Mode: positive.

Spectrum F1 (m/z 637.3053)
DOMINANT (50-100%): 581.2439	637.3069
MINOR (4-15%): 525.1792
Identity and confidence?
Best ion formula, uncertain: C33H51O8P2+. This ion alone may not settle the call. Confidence 0.74. RT = 23.2 min.
Peak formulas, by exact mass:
- 581.2439 C29H43O8P2+ loss of C4H8
- 637.3069 precursor

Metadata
Mass spectrometer: Q Exactive
Study design: LC-MS/MS data from mouse whole brain lipid extracts and lipid standard mixes were acquired to support FDR-controlled metabolite annotation for imaging mass spectrometry. The runs differ mainly in collision energy and sample type (brain extract vs standard mix).
This injection: material: lipid standard mix; run type: standard
Project: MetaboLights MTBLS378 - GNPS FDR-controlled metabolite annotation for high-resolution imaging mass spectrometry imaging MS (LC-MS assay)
Keywords: GNPS Metabolomics MetaboLights
